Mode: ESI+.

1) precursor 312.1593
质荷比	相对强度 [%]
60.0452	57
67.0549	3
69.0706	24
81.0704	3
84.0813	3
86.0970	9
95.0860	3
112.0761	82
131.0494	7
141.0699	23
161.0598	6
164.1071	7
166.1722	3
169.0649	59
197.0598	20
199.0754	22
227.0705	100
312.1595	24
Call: Tentatively Piperettine, O=C(C=CC=CC=Cc1ccc2c(c1)OCO2)N1CCCCC1 (C19H21NO3, [M+H]+). Likely class: Benzodioxoles. Estimated probability 0.54. Retention time: 300 s.
Possible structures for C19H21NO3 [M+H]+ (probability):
Piperettine, O=C(C=CC=CC=Cc1ccc2c(c1)OCO2)N1CCCCC1 0.54
not listed 0.46
Peak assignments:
60.0452 = C2H6NO+
69.0706 = C5H9+
86.0970 = C5H12N+
112.0761 = C6H10NO+
131.0494 = C9H7O+
141.0699 = C11H9+
161.0598 = C10H9O2+
164.1071 = C10H14NO+
169.0649 = C12H9O+
197.0598 = C13H9O2+
199.0754 = C13H11O2+
227.0705 = C14H11O3+ loss of C5H11N
312.1595 = C19H22NO3+ precursor

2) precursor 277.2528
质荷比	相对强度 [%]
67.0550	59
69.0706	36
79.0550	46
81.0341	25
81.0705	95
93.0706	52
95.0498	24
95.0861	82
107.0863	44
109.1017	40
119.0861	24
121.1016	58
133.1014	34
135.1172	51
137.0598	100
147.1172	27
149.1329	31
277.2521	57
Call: The ion is C19H33O+. Estimated probability 1.00. Retention time: 302 s.
Possible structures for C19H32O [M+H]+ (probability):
5alpha-Androstan-3beta-ol, CC12CCCC1C1CCC3CC(O)CCC3(C)C1CC2 0.11
not listed 0.89
Peak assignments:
67.0550 = C5H7+
69.0706 = C5H9+
79.0550 = C6H7+
81.0341 = C5H5O+
81.0705 = C6H9+
93.0706 = C7H9+
95.0498 = C6H7O+
95.0861 = C7H11+
107.0863 = C8H11+
109.1017 = C8H13+
119.0861 = C9H11+
121.1016 = C9H13+
133.1014 = C10H13+
135.1172 = C10H15+
147.1172 = C11H15+
149.1329 = C11H17+
277.2521 = C19H33O+ precursor

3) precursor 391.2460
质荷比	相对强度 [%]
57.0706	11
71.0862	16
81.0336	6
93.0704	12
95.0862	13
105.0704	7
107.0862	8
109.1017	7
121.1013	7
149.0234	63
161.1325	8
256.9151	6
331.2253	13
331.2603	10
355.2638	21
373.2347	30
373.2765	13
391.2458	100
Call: Ion formula probably C21H36NaO5+. Estimated probability 0.84. Retention time: 304 s.
Possible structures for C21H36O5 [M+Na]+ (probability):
Carboprost, CCCCCC(C)(O)C=CC1C(O)CC(O)C1CC=CCCCC(=O)O 0.10
not listed 0.90
Peak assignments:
57.0706 = C4H9+
71.0862 = C5H11+
81.0336 = C5H5O+
93.0704 = C7H9+
95.0862 = C7H11+
105.0704 = C8H9+
107.0862 = C8H11+
109.1017 = C8H13+
121.1013 = C9H13+
149.0234 = C8H5O3+
161.1325 = C12H17+
331.2253 = C19H32NaO3+ loss of C2H4O2
373.2347 = C21H34NaO4+ loss of H2O
391.2458 = C21H36NaO5+ precursor

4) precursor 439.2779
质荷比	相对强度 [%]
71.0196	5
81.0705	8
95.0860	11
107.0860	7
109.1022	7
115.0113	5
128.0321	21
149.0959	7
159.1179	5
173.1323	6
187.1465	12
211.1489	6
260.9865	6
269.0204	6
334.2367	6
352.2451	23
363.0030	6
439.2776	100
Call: C21H40N2NaO6+; most likely C21H40N2O6 as [M+Na]+. No structure assigned. A better scan would help confirm this. Estimated probability 0.91. Retention time: 304 s.
Possible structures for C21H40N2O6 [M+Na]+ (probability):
CCCCCCCCCCCCCC(O)CC(=O)NCC(=O)NC(CO)C(=O)O (in silico) 0.08
CC(C)CCCCCCCCCCC(O)CC(=O)NCC(=O)NC(CO)C(=O)O (in silico) 0.07
not listed 0.85
Peak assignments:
81.0705 = C6H9+
95.0860 = C7H11+
107.0860 = C8H11+
109.1022 = C8H13+
128.0321 = C3H7NNaO3+
149.0959 = C10H13O+
159.1179 = C12H15+
173.1323 = C13H17+
211.1489 = C16H19+
334.2367 = C18H33NNaO3+
352.2451 = C18H35NNaO4+ loss of C3H5NO2
439.2776 = C21H40N2NaO6+ precursor

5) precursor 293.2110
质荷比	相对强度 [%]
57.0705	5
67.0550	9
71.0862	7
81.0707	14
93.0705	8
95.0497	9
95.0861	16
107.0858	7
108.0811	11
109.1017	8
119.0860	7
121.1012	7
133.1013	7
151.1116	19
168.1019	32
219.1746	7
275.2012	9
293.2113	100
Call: The ion is C18H29O3+. Estimated probability 1.00. Retention time: 307 s.
Peak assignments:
57.0705 = C4H9+
67.0550 = C5H7+
71.0862 = C5H11+
81.0707 = C6H9+
93.0705 = C7H9+
95.0497 = C6H7O+
95.0861 = C7H11+
107.0858 = C8H11+
109.1017 = C8H13+
119.0860 = C9H11+
121.1012 = C9H13+
133.1013 = C10H13+
151.1116 = C10H15O+
219.1746 = C15H23O+ loss of C3H6O2
275.2012 = C18H27O2+ loss of H2O
293.2113 = C18H29O3+ precursor

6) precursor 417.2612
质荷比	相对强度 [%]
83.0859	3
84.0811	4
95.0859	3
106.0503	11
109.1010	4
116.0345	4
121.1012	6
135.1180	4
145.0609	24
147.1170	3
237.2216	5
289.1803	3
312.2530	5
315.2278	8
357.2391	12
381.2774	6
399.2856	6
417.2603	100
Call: By mass alone: 147.1170 C11H15+, 145.0609 C5H9N2O3+, 121.1012 C9H13+, 116.0345 C4H6NO3+, 109.1010 C8H13+, 106.0503 C3H8NO3+, 95.0859 C7H11+, 84.0811 C5H10N+, 83.0859 C6H11+. Often a marker: 84.0811 (lysine or pipecolate immonium); isomers are possible. No confident formula. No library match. Retention time: 309 s.

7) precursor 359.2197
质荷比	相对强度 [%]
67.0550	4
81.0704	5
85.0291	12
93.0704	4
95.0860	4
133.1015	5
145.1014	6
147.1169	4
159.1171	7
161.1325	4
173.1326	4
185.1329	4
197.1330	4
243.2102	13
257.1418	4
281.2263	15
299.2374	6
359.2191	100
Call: Ion formula probably C20H32NaO4+. Another ion of the same compound would help confirm this. Estimated probability 0.74. Retention time: 312 s.
Peak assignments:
67.0550 = C5H7+
81.0704 = C6H9+
85.0291 = C4H5O2+
93.0704 = C7H9+
95.0860 = C7H11+
133.1015 = C10H13+
145.1014 = C11H13+
147.1169 = C11H15+
159.1171 = C12H15+
161.1325 = C12H17+
173.1326 = C13H17+
185.1329 = C14H17+
197.1330 = C15H17+
243.2102 = C18H27+
359.2191 = C20H32NaO4+ precursor

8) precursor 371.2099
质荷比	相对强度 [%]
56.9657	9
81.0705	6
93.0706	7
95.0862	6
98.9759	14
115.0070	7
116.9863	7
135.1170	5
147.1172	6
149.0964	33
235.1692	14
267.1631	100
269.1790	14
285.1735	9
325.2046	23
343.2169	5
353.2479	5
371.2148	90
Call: Mass differences fit CH2O2 to 325.2046. By mass alone: 149.0964 C10H13O+, 147.1172 C11H15+, 95.0862 C7H11+, 93.0706 C7H9+, 81.0705 C6H9+. No confident formula. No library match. Retention time: 316 s.

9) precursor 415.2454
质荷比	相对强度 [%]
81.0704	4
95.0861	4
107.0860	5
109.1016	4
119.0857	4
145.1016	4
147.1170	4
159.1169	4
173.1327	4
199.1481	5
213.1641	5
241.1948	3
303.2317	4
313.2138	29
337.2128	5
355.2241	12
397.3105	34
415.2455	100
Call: C23H36NaO5+; most likely C23H36O5 as [M+Na]+. No structure assigned. Estimated probability 0.74. Retention time: 322 s.
Peak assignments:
81.0704 = C6H9+
95.0861 = C7H11+
107.0860 = C8H11+
109.1016 = C8H13+
119.0857 = C9H11+
145.1016 = C11H13+
147.1170 = C11H15+
159.1169 = C12H15+
173.1327 = C13H17+
199.1481 = C15H19+
213.1641 = C16H21+
241.1948 = C18H25+
303.2317 = C20H31O2+
313.2138 = C19H30NaO2+
355.2241 = C21H32NaO3+ loss of C2H4O2
415.2455 = C23H36NaO5+ precursor

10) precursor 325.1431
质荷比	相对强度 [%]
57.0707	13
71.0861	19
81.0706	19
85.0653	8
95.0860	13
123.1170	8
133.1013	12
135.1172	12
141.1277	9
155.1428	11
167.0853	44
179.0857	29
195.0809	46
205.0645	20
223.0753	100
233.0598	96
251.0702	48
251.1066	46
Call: C20H21O4+; most likely C20H20O4 as [M+H]+. No structure assigned. Estimated probability 0.86. Retention time: 322 s.
Peak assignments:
57.0707 = C4H9+
71.0861 = C5H11+
81.0706 = C6H9+
85.0653 = C5H9O+
95.0860 = C7H11+
123.1170 = C9H15+
133.1013 = C10H13+
135.1172 = C10H15+
167.0853 = C13H11+
179.0857 = C14H11+
195.0809 = C14H11O+
205.0645 = C15H9O+
223.0753 = C15H11O2+
251.0702 = C16H11O3+ loss of C4H10O
251.1066 = C17H15O2+ loss of C3H6O2

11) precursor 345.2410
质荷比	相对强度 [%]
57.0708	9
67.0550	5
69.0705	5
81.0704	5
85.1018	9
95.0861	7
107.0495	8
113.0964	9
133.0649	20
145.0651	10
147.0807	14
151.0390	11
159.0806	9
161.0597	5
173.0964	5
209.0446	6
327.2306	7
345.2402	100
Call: Mass differences fit H2O to 327.2306. Tentative formulas, best first: C22H33O3+ (score 0.64, explains 85%); C20H34NaO3+ (score 0.35, explains 90%). Assuming C22H33O3+: peaks explained: 173.0964 C12H13O+, 161.0597 C10H9O2+, 159.0806 C11H11O+, 151.0390 C8H7O3+, 147.0807 C10H11O+, 145.0651 C10H9O+, 133.0649 C9H9O+, 113.0964 C7H13O+, 107.0495 C7H7O+, 95.0861 C7H11+, 85.1018 C6H13+, 81.0704 C6H9+, 69.0705 C5H9+, 67.0550 C5H7+, 57.0708 C4H9+. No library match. Retention time: 322 s.

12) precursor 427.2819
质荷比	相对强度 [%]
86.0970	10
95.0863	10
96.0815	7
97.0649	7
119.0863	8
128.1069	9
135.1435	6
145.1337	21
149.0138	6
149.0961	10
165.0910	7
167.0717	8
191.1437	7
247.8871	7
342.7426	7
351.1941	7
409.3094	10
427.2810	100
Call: By mass alone: 145.1337 C7H17N2O+, 119.0863 C9H11+, 97.0649 C6H9O+, 96.0815 C6H10N+, 95.0863 C7H11+, 86.0970 C5H12N+. Often a marker: 86.0970 (leucine or isoleucine immonium); isomers are possible. No confident formula. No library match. Retention time: 323 s.

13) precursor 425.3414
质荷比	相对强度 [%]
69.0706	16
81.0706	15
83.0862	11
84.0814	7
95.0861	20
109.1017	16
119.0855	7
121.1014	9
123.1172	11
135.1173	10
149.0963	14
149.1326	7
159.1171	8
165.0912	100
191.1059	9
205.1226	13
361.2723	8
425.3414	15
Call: Tentatively alpha-Tocotrienol, CC(C)=CCCC(C)=CCCC(C)=CCCC1(C)CCc2c(C)c(O)c(C)c(C)c2O1 (C29H44O2, [M+H]+). Estimated probability 0.64. Retention time: 325 s.
Possible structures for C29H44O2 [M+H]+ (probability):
alpha-Tocotrienol, CC(C)=CCCC(C)=CCCC(C)=CCCC1(C)CCc2c(C)c(O)c(C)c(C)c2O1 0.64
C=CC(=C(C)CCC=C(C)CCCC(C)C)C1(C)CCc2c(C)c(O)c(C)c(C)c2O1 0.03
not listed 0.33
Peak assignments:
69.0706 = C5H9+
81.0706 = C6H9+
83.0862 = C6H11+
95.0861 = C7H11+
109.1017 = C8H13+
119.0855 = C9H11+
121.1014 = C9H13+
123.1172 = C9H15+
135.1173 = C10H15+
149.0963 = C10H13O+
149.1326 = C11H17+
159.1171 = C12H15+
165.0912 = C10H13O2+
205.1226 = C13H17O2+
425.3414 = C29H45O2+ precursor

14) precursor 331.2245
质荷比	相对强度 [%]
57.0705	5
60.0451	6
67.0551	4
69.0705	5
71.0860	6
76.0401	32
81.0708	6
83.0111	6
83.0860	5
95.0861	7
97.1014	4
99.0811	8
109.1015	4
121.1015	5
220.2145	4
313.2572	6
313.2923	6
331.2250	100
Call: The ion is C19H32NaO3+. Another ion of the same compound would help confirm this. Retention time: 327 s.

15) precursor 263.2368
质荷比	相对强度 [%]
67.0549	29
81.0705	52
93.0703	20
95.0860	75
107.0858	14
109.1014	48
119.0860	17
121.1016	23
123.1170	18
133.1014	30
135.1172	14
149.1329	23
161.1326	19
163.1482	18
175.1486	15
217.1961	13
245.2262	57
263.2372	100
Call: The ion is C18H31O+. Likely class: Fatty Acyls. Estimated probability 1.00. Retention time: 327 s.
Peak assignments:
67.0549 = C5H7+
81.0705 = C6H9+
93.0703 = C7H9+
95.0860 = C7H11+
107.0858 = C8H11+
109.1014 = C8H13+
119.0860 = C9H11+
121.1016 = C9H13+
123.1170 = C9H15+
133.1014 = C10H13+
135.1172 = C10H15+
149.1329 = C11H17+
161.1326 = C12H17+
163.1482 = C12H19+
175.1486 = C13H19+ loss of C5H12O
217.1961 = C16H25+ loss of C2H6O
245.2262 = C18H29+ loss of H2O
263.2372 = C18H31O+ precursor

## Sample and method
Organism or sample type: Homo sapiens
Instrument: Q Exactive
This injection: clinical group: rheumatoid arthritis; extract: methanol-water (1:1); treatment: anti-inflammatory diet; material: feces; method: C18 reverse phase, ESI positive, Q Exactive; time: visit T3
Project: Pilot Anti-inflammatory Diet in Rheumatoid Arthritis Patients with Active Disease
